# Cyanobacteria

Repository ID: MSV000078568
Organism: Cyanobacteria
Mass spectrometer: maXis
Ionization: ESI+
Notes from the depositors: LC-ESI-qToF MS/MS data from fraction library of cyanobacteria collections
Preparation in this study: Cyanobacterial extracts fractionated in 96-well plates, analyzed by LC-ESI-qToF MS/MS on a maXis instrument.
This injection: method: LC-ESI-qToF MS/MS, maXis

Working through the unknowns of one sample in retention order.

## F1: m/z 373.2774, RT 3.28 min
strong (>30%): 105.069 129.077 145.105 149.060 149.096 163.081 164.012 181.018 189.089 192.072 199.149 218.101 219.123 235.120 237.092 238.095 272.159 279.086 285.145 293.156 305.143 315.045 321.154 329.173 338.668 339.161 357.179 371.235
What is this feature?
Ion formula probably C24H37O3+. A better scan would help confirm this.

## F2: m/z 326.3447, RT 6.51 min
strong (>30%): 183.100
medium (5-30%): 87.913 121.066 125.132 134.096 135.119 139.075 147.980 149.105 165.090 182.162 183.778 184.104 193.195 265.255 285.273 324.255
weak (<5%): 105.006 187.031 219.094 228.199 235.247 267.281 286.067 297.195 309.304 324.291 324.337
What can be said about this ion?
Ion formula probably C21H44NO+. A better scan would help confirm this. Some main peaks are unassigned, so the spectrum may be mixed.

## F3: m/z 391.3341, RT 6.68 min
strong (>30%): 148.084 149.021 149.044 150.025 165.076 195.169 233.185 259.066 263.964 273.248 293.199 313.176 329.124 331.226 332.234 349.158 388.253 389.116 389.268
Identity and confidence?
Ion formula probably C27H44Na+. Another ion of the same compound would help confirm this.

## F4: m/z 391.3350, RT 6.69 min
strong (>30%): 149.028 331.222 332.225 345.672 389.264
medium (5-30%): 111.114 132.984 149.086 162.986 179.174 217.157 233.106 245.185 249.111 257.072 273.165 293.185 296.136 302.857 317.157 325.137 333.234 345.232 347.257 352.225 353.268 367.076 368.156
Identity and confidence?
Ion formula probably C27H44Na+. Another ion of the same compound would help confirm this.

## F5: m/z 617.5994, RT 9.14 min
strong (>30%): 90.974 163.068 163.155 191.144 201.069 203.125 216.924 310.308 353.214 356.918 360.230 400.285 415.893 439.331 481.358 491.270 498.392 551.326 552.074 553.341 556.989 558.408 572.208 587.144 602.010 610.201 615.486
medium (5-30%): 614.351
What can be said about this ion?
Ion formula probably C38H78N2NaO2+. Another ion of the same compound would help confirm this.

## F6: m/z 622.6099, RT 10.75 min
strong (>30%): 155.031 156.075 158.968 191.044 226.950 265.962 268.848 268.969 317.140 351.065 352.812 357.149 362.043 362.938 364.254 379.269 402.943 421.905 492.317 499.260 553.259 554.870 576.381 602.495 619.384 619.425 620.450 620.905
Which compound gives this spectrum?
Ion formula probably C40H80NO3+. A better scan would help confirm this. Some main peaks are unassigned, so the spectrum may be mixed.

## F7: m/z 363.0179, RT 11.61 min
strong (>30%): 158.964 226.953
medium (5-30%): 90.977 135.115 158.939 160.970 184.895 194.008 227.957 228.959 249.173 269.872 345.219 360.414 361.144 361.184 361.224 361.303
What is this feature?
Reads as inorganic or metal-containing ion.

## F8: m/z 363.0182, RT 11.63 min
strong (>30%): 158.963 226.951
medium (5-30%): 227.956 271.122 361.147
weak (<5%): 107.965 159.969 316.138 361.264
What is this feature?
Reads as inorganic or metal-containing ion.
